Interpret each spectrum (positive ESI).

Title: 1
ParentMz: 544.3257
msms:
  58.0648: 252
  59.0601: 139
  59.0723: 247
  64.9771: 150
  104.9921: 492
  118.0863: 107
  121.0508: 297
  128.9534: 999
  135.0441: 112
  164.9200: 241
Fragments with one fitting formula: 118.0863 C5H12NO2+, 59.0601 C2H7N2+, 58.0648 C3H8N+. No confident formula. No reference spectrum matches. Elutes at 1.7 min.

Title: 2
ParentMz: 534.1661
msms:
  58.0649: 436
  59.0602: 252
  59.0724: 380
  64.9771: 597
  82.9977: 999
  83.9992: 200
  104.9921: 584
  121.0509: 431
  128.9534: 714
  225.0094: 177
Fragments with one fitting formula: 59.0602 C2H7N2+, 58.0649 C3H8N+. No confident formula. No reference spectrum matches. Elutes at 1.8 min.

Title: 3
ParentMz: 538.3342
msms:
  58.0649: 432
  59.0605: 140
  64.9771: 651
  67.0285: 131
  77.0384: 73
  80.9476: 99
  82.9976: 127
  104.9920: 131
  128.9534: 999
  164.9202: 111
Fragments with one fitting formula: 77.0384 C6H5+, 59.0605 C2H7N2+, 58.0649 C3H8N+. No confident formula. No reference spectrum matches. Elutes at 1.8 min.

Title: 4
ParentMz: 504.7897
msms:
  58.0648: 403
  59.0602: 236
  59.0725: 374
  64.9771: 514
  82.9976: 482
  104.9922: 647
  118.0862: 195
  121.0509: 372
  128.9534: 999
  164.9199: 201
Fragments with one fitting formula: 118.0862 C5H12NO2+, 59.0602 C2H7N2+, 58.0648 C3H8N+. No confident formula. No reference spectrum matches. Elutes at 1.7 min.

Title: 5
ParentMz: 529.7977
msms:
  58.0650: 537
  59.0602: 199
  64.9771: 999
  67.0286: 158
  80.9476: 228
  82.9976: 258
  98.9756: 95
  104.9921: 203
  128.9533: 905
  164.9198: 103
Fragments with one fitting formula: 59.0602 C2H7N2+, 58.0650 C3H8N+. No confident formula. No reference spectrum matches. Elutes at 1.8 min.

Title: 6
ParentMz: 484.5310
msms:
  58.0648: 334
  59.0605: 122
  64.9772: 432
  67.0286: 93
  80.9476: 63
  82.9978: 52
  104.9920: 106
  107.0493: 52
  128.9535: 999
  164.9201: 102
Fragments with one fitting formula: 107.0493 C7H7O+, 59.0605 C2H7N2+, 58.0648 C3H8N+. No confident formula. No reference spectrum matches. Elutes at 1.7 min.

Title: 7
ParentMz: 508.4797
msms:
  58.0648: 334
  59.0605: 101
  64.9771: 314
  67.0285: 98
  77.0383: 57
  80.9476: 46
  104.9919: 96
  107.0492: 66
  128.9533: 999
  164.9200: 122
Fragments with one fitting formula: 107.0492 C7H7O+, 77.0383 C6H5+, 59.0605 C2H7N2+, 58.0648 C3H8N+. No confident formula. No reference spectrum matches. Elutes at 1.7 min.

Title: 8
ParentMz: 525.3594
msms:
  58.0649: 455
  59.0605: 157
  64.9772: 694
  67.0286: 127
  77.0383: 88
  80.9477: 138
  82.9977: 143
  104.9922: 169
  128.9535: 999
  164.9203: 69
Fragments with one fitting formula: 77.0383 C6H5+, 67.0286 C3H3N2+, 59.0605 C2H7N2+, 58.0649 C3H8N+. No confident formula. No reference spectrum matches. Elutes at 1.8 min.

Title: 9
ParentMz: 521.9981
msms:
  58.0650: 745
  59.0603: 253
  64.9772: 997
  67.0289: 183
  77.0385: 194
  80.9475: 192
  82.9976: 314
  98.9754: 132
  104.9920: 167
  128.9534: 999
Fragments with one fitting formula: 77.0385 C6H5+, 67.0289 C3H3N2+, 59.0603 C2H7N2+, 58.0650 C3H8N+. No confident formula. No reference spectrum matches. Elutes at 1.9 min.

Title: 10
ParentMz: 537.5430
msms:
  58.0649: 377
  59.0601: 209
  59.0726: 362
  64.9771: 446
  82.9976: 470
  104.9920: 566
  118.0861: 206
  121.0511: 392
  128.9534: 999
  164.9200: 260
Fragments with one fitting formula: 118.0861 C5H12NO2+, 59.0601 C2H7N2+, 58.0649 C3H8N+. No confident formula. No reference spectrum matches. Elutes at 1.7 min.

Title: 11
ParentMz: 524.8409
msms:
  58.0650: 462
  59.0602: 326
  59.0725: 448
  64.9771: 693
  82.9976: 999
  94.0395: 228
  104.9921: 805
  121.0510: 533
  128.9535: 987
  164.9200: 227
Fragments with one fitting formula: 59.0602 C2H7N2+, 58.0650 C3H8N+. No confident formula. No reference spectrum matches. Elutes at 1.8 min.

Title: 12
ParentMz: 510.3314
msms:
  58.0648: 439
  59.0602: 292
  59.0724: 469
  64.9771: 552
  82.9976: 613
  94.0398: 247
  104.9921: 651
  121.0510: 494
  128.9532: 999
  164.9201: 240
Fragments with one fitting formula: 94.0398 C4H4N3+, 59.0602 C2H7N2+, 58.0648 C3H8N+. No confident formula. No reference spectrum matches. Elutes at 1.8 min.

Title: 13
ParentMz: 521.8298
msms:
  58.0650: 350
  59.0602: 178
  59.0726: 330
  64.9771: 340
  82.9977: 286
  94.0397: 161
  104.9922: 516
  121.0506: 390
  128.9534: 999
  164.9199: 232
Fragments with one fitting formula: 94.0397 C4H4N3+, 59.0602 C2H7N2+, 58.0650 C3H8N+. No confident formula. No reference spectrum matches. Elutes at 1.7 min.

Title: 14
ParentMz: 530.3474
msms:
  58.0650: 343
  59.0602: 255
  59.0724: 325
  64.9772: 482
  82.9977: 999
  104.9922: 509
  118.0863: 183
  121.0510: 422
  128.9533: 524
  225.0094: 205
Fragments with one fitting formula: 118.0863 C5H12NO2+, 59.0602 C2H7N2+, 58.0650 C3H8N+. No confident formula. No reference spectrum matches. Elutes at 1.9 min.

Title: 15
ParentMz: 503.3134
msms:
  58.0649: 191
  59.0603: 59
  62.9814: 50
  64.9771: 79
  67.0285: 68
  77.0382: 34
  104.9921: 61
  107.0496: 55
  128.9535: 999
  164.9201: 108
Fragments with one fitting formula: 107.0496 C7H7O+, 59.0603 C2H7N2+, 58.0649 C3H8N+. No confident formula. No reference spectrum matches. Elutes at 1.7 min.

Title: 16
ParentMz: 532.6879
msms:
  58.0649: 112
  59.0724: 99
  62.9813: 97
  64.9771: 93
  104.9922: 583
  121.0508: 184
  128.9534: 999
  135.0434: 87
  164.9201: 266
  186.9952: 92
Fragments with one fitting formula: 58.0649 C3H8N+. No confident formula. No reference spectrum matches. Elutes at 1.6 min.

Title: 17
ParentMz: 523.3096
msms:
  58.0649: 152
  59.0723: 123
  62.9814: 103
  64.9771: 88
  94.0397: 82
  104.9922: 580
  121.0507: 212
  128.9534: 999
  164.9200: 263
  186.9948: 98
Fragments with one fitting formula: 94.0397 C4H4N3+, 58.0649 C3H8N+. No confident formula. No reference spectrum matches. Elutes at 1.6 min.

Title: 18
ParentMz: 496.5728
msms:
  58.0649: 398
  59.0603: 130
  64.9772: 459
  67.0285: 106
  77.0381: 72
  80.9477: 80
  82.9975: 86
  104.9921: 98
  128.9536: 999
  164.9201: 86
Fragments with one fitting formula: 59.0603 C2H7N2+, 58.0649 C3H8N+. No confident formula. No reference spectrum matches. Elutes at 1.8 min.

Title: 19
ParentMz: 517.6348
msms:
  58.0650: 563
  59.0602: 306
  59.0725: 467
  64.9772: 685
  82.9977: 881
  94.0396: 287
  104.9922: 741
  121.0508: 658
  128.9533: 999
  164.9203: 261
Fragments with one fitting formula: 94.0396 C4H4N3+, 59.0602 C2H7N2+, 58.0650 C3H8N+. No confident formula. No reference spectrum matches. Elutes at 1.8 min.

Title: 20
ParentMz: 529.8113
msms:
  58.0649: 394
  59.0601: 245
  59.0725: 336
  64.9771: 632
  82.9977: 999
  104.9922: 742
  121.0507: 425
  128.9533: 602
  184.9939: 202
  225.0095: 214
Fragments with one fitting formula: 59.0601 C2H7N2+, 58.0649 C3H8N+. No confident formula. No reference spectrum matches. Elutes at 1.8 min.

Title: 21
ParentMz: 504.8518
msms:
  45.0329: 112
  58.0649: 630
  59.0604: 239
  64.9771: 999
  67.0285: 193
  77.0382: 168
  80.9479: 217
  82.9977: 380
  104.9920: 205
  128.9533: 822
Fragments with one fitting formula: 77.0382 C6H5+, 59.0604 C2H7N2+, 58.0649 C3H8N+. No confident formula. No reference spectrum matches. Elutes at 1.9 min.

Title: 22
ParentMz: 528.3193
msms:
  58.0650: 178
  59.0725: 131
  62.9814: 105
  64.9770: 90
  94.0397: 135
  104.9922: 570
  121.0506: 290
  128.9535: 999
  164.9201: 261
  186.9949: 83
Fragments with one fitting formula: 94.0397 C4H4N3+, 58.0650 C3H8N+. No confident formula. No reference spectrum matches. Elutes at 1.6 min.

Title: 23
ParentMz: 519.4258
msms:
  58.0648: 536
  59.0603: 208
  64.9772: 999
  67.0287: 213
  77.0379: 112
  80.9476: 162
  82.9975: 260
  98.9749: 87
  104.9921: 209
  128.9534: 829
Fragments with one fitting formula: 67.0287 C3H3N2+, 59.0603 C2H7N2+, 58.0648 C3H8N+. No confident formula. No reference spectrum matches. Elutes at 1.8 min.

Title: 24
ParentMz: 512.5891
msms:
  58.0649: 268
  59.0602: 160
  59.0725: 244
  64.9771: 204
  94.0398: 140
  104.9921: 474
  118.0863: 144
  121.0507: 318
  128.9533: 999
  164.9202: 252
Fragments with one fitting formula: 118.0863 C5H12NO2+, 94.0398 C4H4N3+, 59.0602 C2H7N2+, 58.0649 C3H8N+. No confident formula. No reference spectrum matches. Elutes at 1.7 min.

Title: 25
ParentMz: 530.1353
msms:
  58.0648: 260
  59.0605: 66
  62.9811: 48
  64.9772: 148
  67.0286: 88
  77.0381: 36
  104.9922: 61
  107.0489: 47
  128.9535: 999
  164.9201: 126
Fragments with one fitting formula: 59.0605 C2H7N2+, 58.0648 C3H8N+. No confident formula. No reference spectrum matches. Elutes at 1.7 min.

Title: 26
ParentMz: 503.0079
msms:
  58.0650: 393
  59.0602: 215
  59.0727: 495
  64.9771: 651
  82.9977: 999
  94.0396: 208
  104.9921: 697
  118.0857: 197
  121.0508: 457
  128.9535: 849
Fragments with one fitting formula: 94.0396 C4H4N3+, 59.0602 C2H7N2+, 58.0650 C3H8N+. No confident formula. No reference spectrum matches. Elutes at 1.8 min.

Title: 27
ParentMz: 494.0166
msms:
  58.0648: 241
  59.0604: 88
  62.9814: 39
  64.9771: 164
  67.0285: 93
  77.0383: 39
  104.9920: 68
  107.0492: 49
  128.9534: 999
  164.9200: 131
Fragments with one fitting formula: 59.0604 C2H7N2+, 58.0648 C3H8N+. No confident formula. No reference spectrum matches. Elutes at 1.7 min.

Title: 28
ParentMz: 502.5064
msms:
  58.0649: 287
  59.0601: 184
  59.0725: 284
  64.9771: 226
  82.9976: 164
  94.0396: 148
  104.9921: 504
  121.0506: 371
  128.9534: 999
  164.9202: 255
Fragments with one fitting formula: 94.0396 C4H4N3+, 59.0601 C2H7N2+, 58.0649 C3H8N+. No confident formula. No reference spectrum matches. Elutes at 1.7 min.

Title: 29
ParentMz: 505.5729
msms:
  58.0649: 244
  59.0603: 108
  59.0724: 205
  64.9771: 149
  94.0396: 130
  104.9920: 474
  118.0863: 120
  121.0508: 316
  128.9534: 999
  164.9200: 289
Fragments with one fitting formula: 118.0863 C5H12NO2+, 94.0396 C4H4N3+, 59.0603 C2H7N2+, 58.0649 C3H8N+. No confident formula. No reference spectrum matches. Elutes at 1.7 min.

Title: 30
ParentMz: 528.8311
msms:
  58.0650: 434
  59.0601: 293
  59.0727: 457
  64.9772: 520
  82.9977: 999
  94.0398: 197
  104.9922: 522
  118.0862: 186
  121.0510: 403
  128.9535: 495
Fragments with one fitting formula: 118.0862 C5H12NO2+, 94.0398 C4H4N3+, 59.0601 C2H7N2+, 58.0650 C3H8N+. No confident formula. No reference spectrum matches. Elutes at 1.9 min.

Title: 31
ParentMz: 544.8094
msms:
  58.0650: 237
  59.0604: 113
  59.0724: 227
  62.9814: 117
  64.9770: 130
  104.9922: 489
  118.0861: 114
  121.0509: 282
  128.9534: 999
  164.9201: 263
Fragments with one fitting formula: 118.0861 C5H12NO2+, 59.0604 C2H7N2+, 58.0650 C3H8N+. No confident formula. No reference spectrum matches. Elutes at 1.6 min.

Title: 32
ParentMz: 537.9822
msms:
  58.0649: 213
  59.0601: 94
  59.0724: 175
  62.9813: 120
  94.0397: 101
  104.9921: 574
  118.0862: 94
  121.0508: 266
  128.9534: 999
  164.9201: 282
Fragments with one fitting formula: 118.0862 C5H12NO2+, 94.0397 C4H4N3+, 59.0601 C2H7N2+, 58.0649 C3H8N+. No confident formula. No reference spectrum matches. Elutes at 1.6 min.

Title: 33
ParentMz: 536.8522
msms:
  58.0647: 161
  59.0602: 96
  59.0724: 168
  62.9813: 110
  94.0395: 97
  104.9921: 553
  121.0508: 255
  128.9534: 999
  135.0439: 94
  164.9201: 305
Fragments with one fitting formula: 59.0602 C2H7N2+. No confident formula. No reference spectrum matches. Elutes at 1.6 min.

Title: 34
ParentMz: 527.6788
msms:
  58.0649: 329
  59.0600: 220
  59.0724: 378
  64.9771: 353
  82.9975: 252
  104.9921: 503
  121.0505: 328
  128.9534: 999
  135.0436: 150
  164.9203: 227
Fragments with one fitting formula: 59.0600 C2H7N2+, 58.0649 C3H8N+. No confident formula. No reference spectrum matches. Elutes at 1.7 min.

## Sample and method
Organism listed for the study: Water
Material: drinking water passive sampler extract
Method: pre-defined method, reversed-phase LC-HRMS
